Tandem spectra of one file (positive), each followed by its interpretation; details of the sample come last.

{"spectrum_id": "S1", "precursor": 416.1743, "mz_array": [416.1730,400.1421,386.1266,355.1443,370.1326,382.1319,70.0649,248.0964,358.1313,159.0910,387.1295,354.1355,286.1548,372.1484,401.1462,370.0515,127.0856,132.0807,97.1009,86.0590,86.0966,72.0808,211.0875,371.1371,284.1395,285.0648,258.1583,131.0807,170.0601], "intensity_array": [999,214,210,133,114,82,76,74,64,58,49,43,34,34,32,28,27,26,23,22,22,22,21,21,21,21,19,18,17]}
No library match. Tentative formulas, best first: C20H26N5O3S+ (score 0.24, explains 84%). Neutral losses: C2H6O to 370.1326. Low-mass fragments fit 159.0910 C10H11N2+, 132.0807 C9H10N+, 131.0807 C5H11N2O2+, 97.1009 C7H13+, 86.0966 C5H12N+, 86.0590 C4H8NO+, 72.0808 C4H10N+, 70.0649 C4H8N+. Retention time: 336 s.

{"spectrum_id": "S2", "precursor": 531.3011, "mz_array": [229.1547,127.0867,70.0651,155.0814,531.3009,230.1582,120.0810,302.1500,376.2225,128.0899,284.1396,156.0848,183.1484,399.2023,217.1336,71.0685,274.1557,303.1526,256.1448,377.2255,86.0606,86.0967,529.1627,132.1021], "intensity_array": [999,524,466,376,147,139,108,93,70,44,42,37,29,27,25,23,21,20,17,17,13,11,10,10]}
C27H40N5O6+; most likely C27H39N5O6 as [M+H]+. No structure assigned. Likely class: Polypeptides. The selected precursor is its M+1 isotope peak. Retention time: 338 s.

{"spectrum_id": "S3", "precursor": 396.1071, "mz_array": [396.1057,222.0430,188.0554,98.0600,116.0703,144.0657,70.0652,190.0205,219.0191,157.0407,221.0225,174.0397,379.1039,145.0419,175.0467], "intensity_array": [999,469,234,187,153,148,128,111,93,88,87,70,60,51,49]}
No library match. No confident formula. Low-mass fragments fit 144.0657 C6H10NO3+, 116.0703 C5H10NO2+, 70.0652 C4H8N+. Retention time: 340 s.

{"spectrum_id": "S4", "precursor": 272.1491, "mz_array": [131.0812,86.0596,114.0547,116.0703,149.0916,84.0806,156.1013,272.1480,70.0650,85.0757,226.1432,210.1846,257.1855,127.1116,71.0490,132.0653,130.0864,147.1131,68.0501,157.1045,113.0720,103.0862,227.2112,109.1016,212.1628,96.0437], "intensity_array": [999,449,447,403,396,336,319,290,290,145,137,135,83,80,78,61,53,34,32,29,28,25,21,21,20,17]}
Best ion formula, uncertain: C13H22NO5+. The call may need more than this one scan. Retention time: 343 s.
Assigned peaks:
m/z 272.1480 C13H22NO5+ precursor
m/z 226.1432 C12H20NO3+ (loss of CH2O2)
m/z 156.1013 C8H14NO2+
m/z 132.0653 C5H10NO3+
m/z 130.0864 C6H12NO2+
m/z 127.1116 C8H15O+
m/z 116.0703 C5H10NO2+
m/z 114.0547 C5H8NO2+
m/z 86.0596 C4H8NO+
m/z 84.0806 C5H10N+
m/z 71.0490 C4H7O+
m/z 70.0650 C4H8N+

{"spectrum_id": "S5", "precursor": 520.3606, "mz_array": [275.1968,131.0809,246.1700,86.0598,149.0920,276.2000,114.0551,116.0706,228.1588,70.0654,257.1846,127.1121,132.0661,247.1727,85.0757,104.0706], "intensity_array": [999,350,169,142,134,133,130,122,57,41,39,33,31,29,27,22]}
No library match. No confident formula. Low-mass fragments fit 149.0920 C5H13N2O3+, 131.0809 C5H11N2O2+, 116.0706 C5H10NO2+, 114.0551 C5H8NO2+, 86.0598 C4H8NO+. Retention time: 352 s.

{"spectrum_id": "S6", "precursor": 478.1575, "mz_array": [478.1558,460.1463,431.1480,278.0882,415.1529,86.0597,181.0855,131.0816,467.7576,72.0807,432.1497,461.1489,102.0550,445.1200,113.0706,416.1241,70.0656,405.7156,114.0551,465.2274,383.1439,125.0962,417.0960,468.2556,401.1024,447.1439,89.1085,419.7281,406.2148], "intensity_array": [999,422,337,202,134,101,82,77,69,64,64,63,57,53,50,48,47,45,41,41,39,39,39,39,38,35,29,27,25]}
Best ion formula, uncertain: C23H23F3N3O5+. Retention time: 369 s.
Assigned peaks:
m/z 478.1558 C23H23F3N3O5+ precursor
m/z 460.1463 C23H21F3N3O4+ (loss of H2O)
m/z 417.0960 C22H16F3O5+ (loss of CH7N3)
m/z 415.1529 C21H22FN3O5+•
m/z 278.0882 C14H11F3N3+
m/z 181.0855 C10H13O3+
m/z 131.0816 C5H11N2O2+
m/z 125.0962 C8H13O+
m/z 114.0551 C5H8NO2+
m/z 113.0706 C5H9N2O+
m/z 102.0550 C4H8NO2+
m/z 86.0597 C4H8NO+
m/z 72.0807 C4H10N+
m/z 70.0656 C4H8N+

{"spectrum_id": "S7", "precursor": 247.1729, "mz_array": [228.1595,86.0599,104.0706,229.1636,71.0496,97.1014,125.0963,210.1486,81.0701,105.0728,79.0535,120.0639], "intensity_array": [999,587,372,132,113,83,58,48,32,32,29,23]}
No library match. No confident formula. Low-mass fragments fit 97.1014 C7H13+, 71.0496 C4H7O+. Retention time: 373 s.

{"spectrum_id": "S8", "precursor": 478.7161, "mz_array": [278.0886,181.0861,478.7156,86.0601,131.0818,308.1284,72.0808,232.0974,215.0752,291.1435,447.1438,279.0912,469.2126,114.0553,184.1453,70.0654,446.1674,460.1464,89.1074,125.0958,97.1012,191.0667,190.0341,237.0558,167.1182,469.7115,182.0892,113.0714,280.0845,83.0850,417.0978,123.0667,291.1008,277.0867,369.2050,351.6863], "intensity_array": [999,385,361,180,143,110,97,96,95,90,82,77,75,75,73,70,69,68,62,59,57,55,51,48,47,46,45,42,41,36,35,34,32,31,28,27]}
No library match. No confident formula. Low-mass fragments fit 114.0553 C5H8NO2+, 97.1012 C7H13+, 89.1074 C4H13N2+, 86.0601 C4H8NO+, 72.0808 C4H10N+, 70.0654 C4H8N+. Retention time: 375 s.

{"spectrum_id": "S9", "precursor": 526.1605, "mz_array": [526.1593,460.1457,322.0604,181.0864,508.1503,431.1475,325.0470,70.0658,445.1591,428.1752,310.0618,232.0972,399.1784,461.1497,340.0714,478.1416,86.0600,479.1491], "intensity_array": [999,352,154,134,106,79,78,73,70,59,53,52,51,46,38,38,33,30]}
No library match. Tentative formulas, best first: C24H29N3NaO7S+ (score 0.35, explains 100%). Neutral losses: H2O to 508.1503. Low-mass fragments fit 86.0600 C4H8NO+, 70.0658 C4H8N+. Retention time: 376 s.

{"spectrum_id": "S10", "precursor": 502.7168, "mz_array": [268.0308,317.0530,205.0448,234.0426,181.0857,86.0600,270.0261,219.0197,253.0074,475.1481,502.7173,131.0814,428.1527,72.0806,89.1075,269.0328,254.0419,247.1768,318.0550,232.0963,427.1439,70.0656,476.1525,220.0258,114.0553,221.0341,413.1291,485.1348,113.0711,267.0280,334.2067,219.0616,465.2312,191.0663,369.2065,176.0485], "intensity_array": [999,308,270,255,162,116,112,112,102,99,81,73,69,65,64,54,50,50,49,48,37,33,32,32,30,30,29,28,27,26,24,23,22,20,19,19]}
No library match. No confident formula. Low-mass fragments fit 131.0814 C5H11N2O2+, 89.1075 C4H13N2+, 86.0600 C4H8NO+, 72.0806 C4H10N+. Retention time: 378 s.

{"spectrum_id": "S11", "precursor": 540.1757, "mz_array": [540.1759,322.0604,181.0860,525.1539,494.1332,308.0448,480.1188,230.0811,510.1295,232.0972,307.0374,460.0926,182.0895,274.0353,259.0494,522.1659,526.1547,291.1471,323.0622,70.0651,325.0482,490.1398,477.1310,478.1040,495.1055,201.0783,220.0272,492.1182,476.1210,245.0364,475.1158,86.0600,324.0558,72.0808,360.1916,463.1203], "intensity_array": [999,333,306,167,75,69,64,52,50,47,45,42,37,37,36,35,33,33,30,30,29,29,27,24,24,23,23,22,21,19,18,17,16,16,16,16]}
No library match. Tentative formulas, best first: C30H26N3O7+ (score 0.20, explains 93%). Neutral losses: H2O to 522.1659, C2H6O to 494.1332. Low-mass fragments fit 86.0600 C4H8NO+, 70.0651 C4H8N+. Retention time: 378 s.

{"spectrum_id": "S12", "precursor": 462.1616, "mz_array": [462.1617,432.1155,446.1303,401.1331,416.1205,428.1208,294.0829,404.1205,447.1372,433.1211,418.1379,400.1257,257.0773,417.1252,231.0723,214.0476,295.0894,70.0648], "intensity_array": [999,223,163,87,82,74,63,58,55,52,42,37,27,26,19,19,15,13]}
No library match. No confident formula. Neutral losses: C2H6O to 416.1205. Low-mass fragments fit 70.0648 C4H8N+. Retention time: 379 s.

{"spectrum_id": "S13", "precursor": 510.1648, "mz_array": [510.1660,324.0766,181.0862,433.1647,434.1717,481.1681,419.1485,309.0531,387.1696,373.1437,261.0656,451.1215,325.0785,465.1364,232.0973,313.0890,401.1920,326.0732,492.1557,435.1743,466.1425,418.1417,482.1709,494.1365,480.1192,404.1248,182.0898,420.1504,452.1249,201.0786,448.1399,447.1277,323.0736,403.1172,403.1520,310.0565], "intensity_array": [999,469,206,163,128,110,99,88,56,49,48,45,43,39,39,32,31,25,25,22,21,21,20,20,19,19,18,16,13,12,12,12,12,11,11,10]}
Likely calcium adduct ion: CaC17H34N4O9S+. Retention time: 382 s.

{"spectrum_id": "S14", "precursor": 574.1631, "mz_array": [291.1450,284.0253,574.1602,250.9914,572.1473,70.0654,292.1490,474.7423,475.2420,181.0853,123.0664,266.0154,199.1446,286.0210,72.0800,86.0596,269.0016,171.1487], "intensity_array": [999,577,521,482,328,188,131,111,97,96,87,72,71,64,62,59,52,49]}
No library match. No confident formula. Low-mass fragments fit 86.0596 C4H8NO+, 72.0800 C4H10N+, 70.0654 C4H8N+. Retention time: 400 s.

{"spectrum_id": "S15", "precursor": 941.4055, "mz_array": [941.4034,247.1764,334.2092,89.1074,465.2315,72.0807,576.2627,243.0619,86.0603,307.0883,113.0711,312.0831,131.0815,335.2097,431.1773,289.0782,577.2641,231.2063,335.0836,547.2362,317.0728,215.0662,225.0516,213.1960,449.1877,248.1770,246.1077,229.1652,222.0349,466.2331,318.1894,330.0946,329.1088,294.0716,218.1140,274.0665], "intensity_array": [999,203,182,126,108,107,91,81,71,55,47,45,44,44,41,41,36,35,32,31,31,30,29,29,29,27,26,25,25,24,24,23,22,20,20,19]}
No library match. No confident formula. Low-mass fragments fit 131.0815 C5H11N2O2+, 113.0711 C5H9N2O+, 89.1074 C4H13N2+, 86.0603 C4H8NO+, 72.0807 C4H10N+. Retention time: 402 s.

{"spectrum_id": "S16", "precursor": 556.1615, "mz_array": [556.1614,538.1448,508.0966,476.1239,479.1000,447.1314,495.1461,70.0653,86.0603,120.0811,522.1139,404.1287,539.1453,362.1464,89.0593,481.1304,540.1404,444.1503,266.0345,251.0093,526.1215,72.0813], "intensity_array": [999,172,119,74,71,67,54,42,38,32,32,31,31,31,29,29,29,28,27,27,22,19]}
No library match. No confident formula. Neutral losses: C2H5NO2 to 481.1304. Low-mass fragments fit 120.0811 C8H10N+, 89.0593 C4H9O2+, 86.0603 C4H8NO+, 72.0813 C4H10N+, 70.0653 C4H8N+. Retention time: 406 s.

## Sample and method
Sample origin: Burkholderia cenocepacia
Acquired on: impact II
Medium: M9 minimal medium
Extract: C18 SPE
Method: positive mode, impact II
Genotype: hmgA mutant (pyomelanin-producing)
Strain: K56-2
Project: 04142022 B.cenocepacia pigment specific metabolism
Keywords: Burkholderia cenocepacia, pyomelanin, biotransformation, methylthiolation, SCFM2
Repository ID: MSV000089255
